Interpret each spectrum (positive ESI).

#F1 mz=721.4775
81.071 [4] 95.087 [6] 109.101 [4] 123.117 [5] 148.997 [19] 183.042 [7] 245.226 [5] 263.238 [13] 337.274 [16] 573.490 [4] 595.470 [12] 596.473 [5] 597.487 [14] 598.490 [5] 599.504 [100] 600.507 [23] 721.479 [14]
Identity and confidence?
Fragment formulas: 599.504 C37H68NaO4+, 597.487 C37H66NaO4+, 337.274 C21H37O3+, 148.997 C2H7NaO4P+. C39H71NaO8P+; most likely C39H71O8P as [M+Na]+. No structure assigned. Confidence 0.88. Retention 673 s.
Ranked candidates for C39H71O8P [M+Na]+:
CCC=CCC=CCC=CCCCCCCCC(=O)OC(COC(=O)CCCCCCCCCCCCCCC)COP(=O)(O)OCC (30%)
CCCCCC=CCCCCCCCC(=O)OCC(COP(=O)(O)OCC)OC(=O)CCCCCCCC=CCC=CCCCCCC (5%)
CCC=CCC=CCC=CCCCCCCCCCC(=O)OC(COC(=O)CCCCCCCCCCCCC)COP(=O)(O)OCC (4%)
other (61%)

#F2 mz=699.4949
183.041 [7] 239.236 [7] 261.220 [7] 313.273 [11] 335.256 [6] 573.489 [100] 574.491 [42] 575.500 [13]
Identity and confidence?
Main product ions: 573.489 C37H65O4+, 183.041 C5H12O5P+. [M+H]+ of C39H71O8P; a weak lead is CCC=CCC=CCC=CCCCCCCCC(=O)OC(COC(=O)CCCCCCCCCCCCCCC)COP(=O)(O)OCC or something close to it. Confidence 0.68. Retention 673 s.
Ranked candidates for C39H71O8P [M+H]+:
CCC=CCC=CCC=CCCCCCCCC(=O)OC(COC(=O)CCCCCCCCCCCCCCC)COP(=O)(O)OCC (68%)
CCC=CCC=CCC=CCCCCCCCC(=O)OCC(COP(=O)(O)OCC)OC(=O)CCCCCCCCCCCCCCC (in silico) (4%)
other (28%)

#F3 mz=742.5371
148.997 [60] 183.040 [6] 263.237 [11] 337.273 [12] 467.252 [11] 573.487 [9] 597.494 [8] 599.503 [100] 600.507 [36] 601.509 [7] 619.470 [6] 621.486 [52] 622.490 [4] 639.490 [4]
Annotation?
Main product ions: 621.486 C34H70O7P+, 599.503 C39H67O4+, 263.237 C18H31O+. [M+NH4]+ of C41H73O8P; a weak lead is CCCCCC=CCC=CCCCCCCCC(=O)OCC(COP(=O)(O)OCC)OC(=O)CCCCCCCC=CCC=CCCCCC or something close to it. Confidence 0.63. Retention 674 s.
Ranked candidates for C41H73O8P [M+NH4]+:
CCCCCC=CCC=CCCCCCCCC(=O)OCC(COP(=O)(O)OCC)OC(=O)CCCCCCCC=CCC=CCCCCC (63%)
CCCC=CCC=CCCCCCCCC(=O)OCC(COP(=O)(O)OCC)OC(=O)CCCCCCCCCC=CCC=CCCCCC (3%)
other (34%)

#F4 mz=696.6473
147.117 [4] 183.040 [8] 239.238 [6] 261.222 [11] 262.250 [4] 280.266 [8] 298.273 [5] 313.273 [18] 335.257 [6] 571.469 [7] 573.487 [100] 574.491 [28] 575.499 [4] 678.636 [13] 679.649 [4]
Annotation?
Mass differences fit H2O to 678.636. Fragment formulas: 313.273 C19H37O3+, 261.222 C18H29O+, 239.238 C16H31O+. Ion formula probably C43H86NO5+. Some main peaks are unassigned, so the spectrum may be mixed. Retention 679 s.

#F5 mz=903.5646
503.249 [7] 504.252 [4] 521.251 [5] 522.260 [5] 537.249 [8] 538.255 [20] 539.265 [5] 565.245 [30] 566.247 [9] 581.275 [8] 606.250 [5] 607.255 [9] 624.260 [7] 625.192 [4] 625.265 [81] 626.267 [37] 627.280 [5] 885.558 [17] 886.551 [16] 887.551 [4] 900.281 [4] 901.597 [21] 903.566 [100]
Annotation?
Ion formula probably C55H75N4O7+. The call may need more than this one scan. Confidence 0.66. Retention 682 s.
Ranked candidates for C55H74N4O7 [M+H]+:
C=Cc1c(C)c2cc3nc(c4c5nc(cc6[nH]c(cc1[nH]2)c(C)c6CC)C(C)=C5C(=O)OC4(O)C(=O)OC)C(CCC(=O)OCC=C(C)CCCC(C)CCCC(C)CCCC(C)C)C3C (11%)
other (89%)

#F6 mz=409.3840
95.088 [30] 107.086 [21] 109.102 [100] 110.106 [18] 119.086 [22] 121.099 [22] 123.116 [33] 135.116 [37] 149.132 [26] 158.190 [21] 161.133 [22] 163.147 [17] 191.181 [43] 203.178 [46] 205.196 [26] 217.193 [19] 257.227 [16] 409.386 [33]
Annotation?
C30H49+; most likely C30H50O as [M+H-H2O]+. No structure assigned. This scan alone may not settle the call. Confidence 0.75. Retention 688 s.

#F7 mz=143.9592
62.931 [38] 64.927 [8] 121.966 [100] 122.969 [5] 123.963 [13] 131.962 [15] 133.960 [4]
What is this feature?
Likely inorganic or metal-containing ion. Confidence 0.80. Retention 691 s.

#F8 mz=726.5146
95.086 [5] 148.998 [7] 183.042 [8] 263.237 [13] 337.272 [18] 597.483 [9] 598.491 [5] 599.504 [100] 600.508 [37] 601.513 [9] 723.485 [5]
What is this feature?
[M+H]+ of C41H73O8P; a weak lead is CCC=CCC=CCC=CCCCCCC(=O)OC(COC(=O)CCCCCCCCCC=CCCCCCCCC)COP(=O)(O)OCC or something close to it. The selected precursor is its M+1 isotope peak. Confidence 0.51. Retention 691 s.

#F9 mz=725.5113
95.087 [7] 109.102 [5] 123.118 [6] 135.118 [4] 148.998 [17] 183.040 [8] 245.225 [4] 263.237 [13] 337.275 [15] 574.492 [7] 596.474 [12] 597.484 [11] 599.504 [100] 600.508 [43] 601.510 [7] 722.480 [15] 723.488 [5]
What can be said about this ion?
C41H74O8P+; most likely C41H73O8P as [M+H]+. No structure assigned. Confidence 0.97. Retention 694 s.
Ranked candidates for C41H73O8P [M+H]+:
CCCCCC=CCC=CCCCCCCCC(=O)OCC(COP(=O)(O)OCC)OC(=O)CCCCCCCC=CCC=CCCCCC (30%)
CCC=CCC=CCC=CCCCCCCCCCC(=O)OC(COC(=O)CCCCCCCC=CCCCCCC)COP(=O)(O)OCC (9%)
other (61%)

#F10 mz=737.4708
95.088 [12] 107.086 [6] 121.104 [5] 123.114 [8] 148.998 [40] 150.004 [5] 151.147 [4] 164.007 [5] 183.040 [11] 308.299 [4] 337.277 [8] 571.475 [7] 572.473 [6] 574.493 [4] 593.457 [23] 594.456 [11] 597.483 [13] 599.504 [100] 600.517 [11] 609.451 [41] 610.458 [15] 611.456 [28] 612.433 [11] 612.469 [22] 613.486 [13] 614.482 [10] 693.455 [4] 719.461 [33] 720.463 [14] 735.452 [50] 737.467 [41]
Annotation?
Mass differences fit H2O to 719.461. By mass alone: 107.086 C8H11+. No formula scored well. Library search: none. Retention 696 s.

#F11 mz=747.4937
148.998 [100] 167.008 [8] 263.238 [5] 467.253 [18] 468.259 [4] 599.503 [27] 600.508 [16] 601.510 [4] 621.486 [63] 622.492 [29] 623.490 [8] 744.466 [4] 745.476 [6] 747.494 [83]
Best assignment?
Assigned ions: 467.253 C23H41NaO6P+, 148.998 C2H7NaO4P+. [M+Na]+ of C41H73O8P; a weak lead is CCCCCC=CCC=CCCCCCCCC(=O)OCC(COP(=O)(O)OCC)OC(=O)CCCCCCCC=CCC=CCCCCC or something close to it. Confidence 0.52. Retention 698 s.
Ranked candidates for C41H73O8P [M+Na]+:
CCCCCC=CCC=CCCCCCCCC(=O)OCC(COP(=O)(O)OCC)OC(=O)CCCCCCCC=CCC=CCCCCC (52%)
CCCC=CCC=CCCCCCCCC(=O)OCC(COP(=O)(O)OCC)OC(=O)CCCCCCCCCC=CCC=CCCCCC (7%)
CCCCC=CCC=CCCCCCCCC(=O)OCC(COP(=O)(O)OCC)OC(=O)CCCCCCCC=CCC=CCCCCCC (3%)
other (38%)

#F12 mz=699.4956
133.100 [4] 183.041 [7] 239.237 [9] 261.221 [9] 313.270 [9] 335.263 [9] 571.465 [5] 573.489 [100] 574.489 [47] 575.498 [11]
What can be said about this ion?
Fragments: 573.489 C37H65O4+, 261.221 C18H29O+. [M+H]+ of C39H71O8P; a weak lead is CCC=CCC=CCC=CCCCCCCCC(=O)OC(COC(=O)CCCCCCCCCCCCCCC)COP(=O)(O)OCC or something close to it. Confidence 0.68. Retention 703 s.
Ranked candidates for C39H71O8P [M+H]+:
CCC=CCC=CCC=CCCCCCCCC(=O)OC(COC(=O)CCCCCCCCCCCCCCC)COP(=O)(O)OCC (68%)
CCC=CCC=CCC=CCCCCCCCC(=O)OCC(COP(=O)(O)OCC)OC(=O)CCCCCCCCCCCCCCC (in silico) (4%)
other (28%)

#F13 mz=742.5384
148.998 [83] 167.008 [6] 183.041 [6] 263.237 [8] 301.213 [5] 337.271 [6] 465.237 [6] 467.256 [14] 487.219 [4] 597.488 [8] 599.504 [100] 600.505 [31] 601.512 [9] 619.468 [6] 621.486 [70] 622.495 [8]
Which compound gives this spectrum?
[M+NH4]+ of C41H73O8P; a weak lead is CCCCCC=CCC=CCCCCCCCC(=O)OCC(COP(=O)(O)OCC)OC(=O)CCCCCCCC=CCC=CCCCCC or something close to it. Confidence 0.63. Retention 705 s.
Ranked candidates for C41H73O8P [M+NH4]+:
CCCCCC=CCC=CCCCCCCCC(=O)OCC(COP(=O)(O)OCC)OC(=O)CCCCCCCC=CCC=CCCCCC (63%)
CCCC=CCC=CCCCCCCCC(=O)OCC(COP(=O)(O)OCC)OC(=O)CCCCCCCCCC=CCC=CCCCCC (3%)
other (34%)

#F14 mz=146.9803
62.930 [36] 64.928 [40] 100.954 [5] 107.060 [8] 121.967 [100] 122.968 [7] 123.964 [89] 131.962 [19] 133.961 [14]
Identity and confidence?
Likely inorganic or metal-containing ion. Confidence 0.80. Retention 708 s.

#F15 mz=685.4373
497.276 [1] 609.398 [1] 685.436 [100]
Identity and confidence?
Ion formula probably C42H63NaO4P+. Another ion of the same compound would help confirm this. Retention 710 s.

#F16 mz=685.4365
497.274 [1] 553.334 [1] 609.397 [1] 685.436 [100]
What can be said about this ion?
Ion formula probably C42H63NaO4P+. Another ion of the same compound would help confirm this. Retention 711 s.

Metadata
Source given for the study: food metagenome
Acquired on: maXis
Method: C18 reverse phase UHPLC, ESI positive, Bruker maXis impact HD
Setting: solid material, frozen
Material: Squash_summer_yellow_raw
Food category: food_source_plant
Extract: ethanol-water (19:1)
Study: GFOP - Food - Beverage - Data set 1
